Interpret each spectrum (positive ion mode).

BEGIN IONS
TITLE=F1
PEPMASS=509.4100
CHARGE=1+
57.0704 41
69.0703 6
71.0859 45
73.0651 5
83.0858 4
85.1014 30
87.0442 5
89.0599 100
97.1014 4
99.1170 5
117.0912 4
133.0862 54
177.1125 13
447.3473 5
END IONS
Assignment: Fragments with one fitting formula: 89.0599 C4H9O2+, 85.1014 C6H13+, 71.0859 C5H11+, 69.0703 C5H9+, 57.0704 C4H9+. Commonly read as 89.0599 (polyethylene glycol unit), though other structures fit. No confident formula. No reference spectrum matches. tR 4.6 min.

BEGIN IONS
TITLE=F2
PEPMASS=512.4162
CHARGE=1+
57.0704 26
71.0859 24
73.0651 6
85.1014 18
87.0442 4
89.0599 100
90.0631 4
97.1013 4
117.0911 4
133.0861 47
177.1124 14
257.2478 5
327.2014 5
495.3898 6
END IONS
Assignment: Tentatively Dodecylheptaglycol, CCCCCCCCCCCCOCCOCCOCCOCCOCCOCCOCCO or a related isomer (C26H54O8, [M+NH4]+). Likely class: Organooxygen compounds. tR 4.6 min.
Fragment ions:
57.0704 C4H9+
71.0859 C5H11+
73.0651 C4H9O+
85.1014 C6H13+
89.0599 C4H9O2+
97.1013 C7H13+
117.0911 C6H13O2+
133.0861 C6H13O3+
177.1124 C8H17O4+
257.2478 C16H33O2+
327.2014 C14H31O8+ loss of C12H27N
495.3898 C26H55O8+ loss of NH3
Ranked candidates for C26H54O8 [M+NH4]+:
Dodecylheptaglycol, CCCCCCCCCCCCOCCOCCOCCOCCOCCOCCOCCO 0.54
not listed 0.46

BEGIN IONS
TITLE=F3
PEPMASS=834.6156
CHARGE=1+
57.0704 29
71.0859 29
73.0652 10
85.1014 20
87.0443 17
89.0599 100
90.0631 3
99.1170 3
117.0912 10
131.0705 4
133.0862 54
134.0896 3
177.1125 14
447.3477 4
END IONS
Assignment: Likely formula C41H84O15 ([M+NH4]+, ion C41H88NO15+). Likely class: Organooxygen compounds. tR 4.6 min.
Fragment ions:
57.0704 C4H9+
71.0859 C5H11+
73.0652 C4H9O+
85.1014 C6H13+
87.0443 C4H7O2+
89.0599 C4H9O2+
117.0912 C6H13O2+
131.0705 C6H11O3+
133.0862 C6H13O3+
177.1125 C8H17O4+
447.3477 C28H47O4+
Ranked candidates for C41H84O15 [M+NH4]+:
CCCCCCCCCCCCCOCCOCCOCCOCCOCCOCCOCCOCCOCCOCCOCCOCCOCCOCCO 0.28
CC(C)CCCCCCCCCCOCCOCCOCCOCCOCCOCCOCCOCCOCCOCCOCCOCCOCCOCCO 0.06
not listed 0.66

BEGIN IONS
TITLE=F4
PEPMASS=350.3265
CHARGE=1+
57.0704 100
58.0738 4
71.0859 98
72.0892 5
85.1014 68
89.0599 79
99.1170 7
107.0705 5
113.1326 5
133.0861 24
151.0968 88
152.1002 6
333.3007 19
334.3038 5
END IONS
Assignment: Tentatively 2-[2-(2-tridecoxyethoxy)ethoxy]ethanol, CCCCCCCCCCCCCOCCOCCOCCO or a related isomer (C19H40O4, [M+NH4]+). Likely class: Organooxygen compounds. tR 4.6 min.
Fragment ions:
57.0704 C4H9+
71.0859 C5H11+
85.1014 C6H13+
99.1170 C7H15+
107.0705 C4H11O3+
113.1326 C8H17+
151.0968 C6H15O4+ loss of C13H29N
333.3007 C19H41O4+ loss of NH3
Ranked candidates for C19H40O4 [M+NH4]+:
2-[2-(2-tridecoxyethoxy)ethoxy]ethanol, CCCCCCCCCCCCCOCCOCCOCCO 0.59
2-[2-[2-(11-methyldodecoxy)ethoxy]ethoxy]ethanol, CC(C)CCCCCCCCCCOCCOCCOCCO 0.07
not listed 0.34

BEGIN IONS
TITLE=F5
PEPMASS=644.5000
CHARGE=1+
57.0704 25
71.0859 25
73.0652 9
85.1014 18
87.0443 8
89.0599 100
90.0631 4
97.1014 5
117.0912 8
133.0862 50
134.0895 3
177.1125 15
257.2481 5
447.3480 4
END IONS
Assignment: Fragments with one fitting formula: 89.0599 C4H9O2+, 87.0443 C4H7O2+, 85.1014 C6H13+, 71.0859 C5H11+, 57.0704 C4H9+. Commonly read as 89.0599 (polyethylene glycol unit), though other structures fit. No confident formula. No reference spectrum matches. tR 4.6 min.

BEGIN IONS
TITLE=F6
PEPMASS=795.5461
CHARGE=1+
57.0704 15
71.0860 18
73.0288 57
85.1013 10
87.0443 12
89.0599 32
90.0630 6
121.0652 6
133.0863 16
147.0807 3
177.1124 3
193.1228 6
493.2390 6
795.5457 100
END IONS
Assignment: Likely formula C39H80O14 ([M+Na]+, ion C39H80NaO14+). Likely class: Organooxygen compounds. This ion alone may not settle the call. tR 4.6 min.
Fragment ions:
57.0704 C4H9+
71.0860 C5H11+
73.0288 C3H5O2+
85.1013 C6H13+
87.0443 C4H7O2+
89.0599 C4H9O2+
121.0652 C8H9O+
133.0863 C6H13O3+
147.0807 C10H11O+
177.1124 C8H17O4+
193.1228 C12H17O2+
795.5457 C39H80NaO14+ (precursor)

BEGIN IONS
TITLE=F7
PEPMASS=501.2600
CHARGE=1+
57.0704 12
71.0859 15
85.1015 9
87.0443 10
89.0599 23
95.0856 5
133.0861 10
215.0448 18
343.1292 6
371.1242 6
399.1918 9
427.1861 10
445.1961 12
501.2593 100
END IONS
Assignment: Losses from the precursor: C4H8 to 445.1961. Fragments with one fitting formula: 95.0856 C7H11+, 89.0599 C4H9O2+, 87.0443 C4H7O2+, 85.1015 C6H13+, 71.0859 C5H11+, 57.0704 C4H9+. Commonly read as 89.0599 (polyethylene glycol unit), though other structures fit. Ranked ion formulas (unconfirmed): C27H37N2O7+, score 0.12. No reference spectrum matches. tR 4.6 min.

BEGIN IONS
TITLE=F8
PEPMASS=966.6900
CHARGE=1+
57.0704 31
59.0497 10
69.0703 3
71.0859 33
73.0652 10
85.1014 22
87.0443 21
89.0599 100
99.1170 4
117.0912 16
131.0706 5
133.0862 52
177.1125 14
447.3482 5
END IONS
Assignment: Tentatively CCCCCCCCCCCCCOCCOCCOCCOCCOCCOCCOCCOCCOCCOCCOCCOCCOCCOCCOCCOCCOCCO or a related isomer (C47H96O18, [M+NH4]+). tR 4.5 min.
Fragment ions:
57.0704 C4H9+
59.0497 C3H7O+
71.0859 C5H11+
73.0652 C4H9O+
85.1014 C6H13+
87.0443 C4H7O2+
89.0599 C4H9O2+
117.0912 C6H13O2+
131.0706 C6H11O3+
133.0862 C6H13O3+
177.1125 C8H17O4+
447.3482 C28H47O4+
Ranked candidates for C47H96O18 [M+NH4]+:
CCCCCCCCCCCCCOCCOCCOCCOCCOCCOCCOCCOCCOCCOCCOCCOCCOCCOCCOCCOCCOCCO 0.28
CC(C)CCCCCCCCCCOCCOCCOCCOCCOCCOCCOCCOCCOCCOCCOCCOCCOCCOCCOCCOCCOCCO 0.15
not listed 0.57

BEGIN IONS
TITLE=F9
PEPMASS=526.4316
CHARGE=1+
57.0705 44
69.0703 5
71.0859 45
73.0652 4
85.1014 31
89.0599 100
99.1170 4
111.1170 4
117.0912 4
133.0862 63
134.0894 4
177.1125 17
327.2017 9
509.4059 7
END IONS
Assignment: Tentatively CCCCCCCCCCCCCOCCOCCOCCOCCOCCOCCOCCO or a related isomer (C27H56O8, [M+NH4]+). Likely class: Organooxygen compounds. tR 4.6 min.
Fragment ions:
57.0705 C4H9+
69.0703 C5H9+
71.0859 C5H11+
73.0652 C4H9O+
85.1014 C6H13+
99.1170 C7H15+
111.1170 C8H15+
327.2017 C14H31O8+ loss of C13H29N
509.4059 C27H57O8+ loss of NH3
Ranked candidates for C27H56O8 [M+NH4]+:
CCCCCCCCCCCCCOCCOCCOCCOCCOCCOCCOCCO 0.69
CC(C)CCCCCCCCCCOCCOCCOCCOCCOCCOCCOCCO 0.04
not listed 0.27

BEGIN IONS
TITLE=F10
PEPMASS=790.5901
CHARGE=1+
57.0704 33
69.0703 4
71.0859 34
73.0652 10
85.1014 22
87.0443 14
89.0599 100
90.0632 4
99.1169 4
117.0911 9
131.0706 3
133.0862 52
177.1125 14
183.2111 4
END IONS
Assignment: Likely formula C39H80O14 ([M+NH4]+, ion C39H84NO14+). tR 4.6 min.
Fragment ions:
57.0704 C4H9+
71.0859 C5H11+
73.0652 C4H9O+
85.1014 C6H13+
87.0443 C4H7O2+
89.0599 C4H9O2+
117.0911 C6H13O2+
133.0862 C6H13O3+
177.1125 C8H17O4+
Ranked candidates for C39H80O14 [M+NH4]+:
CCCCCCCCCCCCCOCCOCCOCCOCCOCCOCCOCCOCCOCCOCCOCCOCCOCCO 0.26
CC(C)CCCCCCCCCCOCCOCCOCCOCCOCCOCCOCCOCCOCCOCCOCCOCCOCCO 0.05
not listed 0.69

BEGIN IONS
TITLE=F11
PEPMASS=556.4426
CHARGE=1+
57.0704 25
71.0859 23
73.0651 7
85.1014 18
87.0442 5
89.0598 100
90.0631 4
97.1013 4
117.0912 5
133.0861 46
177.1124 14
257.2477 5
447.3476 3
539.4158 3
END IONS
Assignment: Likely Octaethylene glycol monododecyl ether, CCCCCCCCCCCCOCCOCCOCCOCCOCCOCCOCCOCCO or a close isomer (C28H58O9, [M+NH4]+). Likely class: Organooxygen compounds. tR 4.6 min.
Fragment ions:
57.0704 C4H9+
71.0859 C5H11+
73.0651 C4H9O+
85.1014 C6H13+
87.0442 C4H7O2+
89.0598 C4H9O2+
117.0912 C6H13O2+
133.0861 C6H13O3+
177.1124 C8H17O4+
257.2477 C16H33O2+
Ranked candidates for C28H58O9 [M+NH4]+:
Octaethylene glycol monododecyl ether, CCCCCCCCCCCCOCCOCCOCCOCCOCCOCCOCCOCCO 0.74
not listed 0.26

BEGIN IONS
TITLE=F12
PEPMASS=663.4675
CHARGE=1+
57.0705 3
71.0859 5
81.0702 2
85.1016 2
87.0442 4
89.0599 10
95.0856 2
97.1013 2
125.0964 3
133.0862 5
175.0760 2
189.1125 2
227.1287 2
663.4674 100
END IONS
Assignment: Ion formula probably C33H68NaO11+. This ion alone may not settle the call. tR 4.5 min.
Fragment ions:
57.0705 C4H9+
71.0859 C5H11+
81.0702 C6H9+
85.1016 C6H13+
87.0442 C4H7O2+
89.0599 C4H9O2+
95.0856 C7H11+
97.1013 C7H13+
125.0964 C8H13O+
133.0862 C6H13O3+
175.0760 C11H11O2+
189.1125 C9H17O4+
227.1287 C12H19O4+
663.4674 C33H68NaO11+ (precursor)

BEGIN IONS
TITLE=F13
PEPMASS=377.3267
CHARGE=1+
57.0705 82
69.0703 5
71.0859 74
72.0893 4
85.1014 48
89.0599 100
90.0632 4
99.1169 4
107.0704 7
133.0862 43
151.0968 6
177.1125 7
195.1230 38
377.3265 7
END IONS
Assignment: Likely formula C21H44O5 ([M+H]+, ion C21H45O5+). tR 4.6 min.
Fragment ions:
57.0705 C4H9+
69.0703 C5H9+
71.0859 C5H11+
85.1014 C6H13+
99.1169 C7H15+
107.0704 C4H11O3+
151.0968 C6H15O4+
195.1230 C8H19O5+ loss of C13H26
377.3265 C21H45O5+ (precursor)
Ranked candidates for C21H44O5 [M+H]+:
2-[2-[2-(2-tridecoxyethoxy)ethoxy]ethoxy]ethanol, CCCCCCCCCCCCCOCCOCCOCCOCCO 0.44
not listed 0.56

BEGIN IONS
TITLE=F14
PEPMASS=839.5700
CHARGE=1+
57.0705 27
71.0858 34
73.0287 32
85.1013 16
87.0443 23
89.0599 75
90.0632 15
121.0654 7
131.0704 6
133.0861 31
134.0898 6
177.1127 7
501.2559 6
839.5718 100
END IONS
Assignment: Likely formula C41H84O15 ([M+Na]+, ion C41H84NaO15+). This ion alone may not settle the call. tR 4.6 min.
Fragment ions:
57.0705 C4H9+
71.0858 C5H11+
73.0287 C3H5O2+
85.1013 C6H13+
87.0443 C4H7O2+
89.0599 C4H9O2+
121.0654 C8H9O+
131.0704 C6H11O3+
133.0861 C6H13O3+
177.1127 C8H17O4+
501.2559 C21H41O13+
839.5718 C41H84NaO15+ (precursor)

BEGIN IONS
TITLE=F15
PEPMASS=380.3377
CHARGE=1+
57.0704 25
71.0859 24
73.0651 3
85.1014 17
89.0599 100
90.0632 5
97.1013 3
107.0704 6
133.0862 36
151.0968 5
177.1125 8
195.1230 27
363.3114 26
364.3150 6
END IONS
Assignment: Likely 3,6,9,12-Tetraoxatetracosan-1-ol, CCCCCCCCCCCCOCCOCCOCCOCCO or a close isomer (C20H42O5, [M+NH4]+). tR 4.6 min.
Fragment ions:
57.0704 C4H9+
71.0859 C5H11+
85.1014 C6H13+
107.0704 C4H11O3+
151.0968 C6H15O4+
195.1230 C8H19O5+ loss of C12H27N
363.3114 C20H43O5+ loss of NH3
Ranked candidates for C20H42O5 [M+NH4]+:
3,6,9,12-Tetraoxatetracosan-1-ol, CCCCCCCCCCCCOCCOCCOCCOCCO 0.80
2-[2-[2-[2-(5-methylundecoxy)ethoxy]ethoxy]ethoxy]ethanol, CCCCCCC(C)CCCCOCCOCCOCCOCCO 0.05
not listed 0.15

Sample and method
Source: Homo sapiens
Acquired on: Q Exactive
Sample: method: C18 reverse phase, positive ESI, Q Exactive; material: arm skin swab; time: day 1; extract: ethanol-water (9:1)
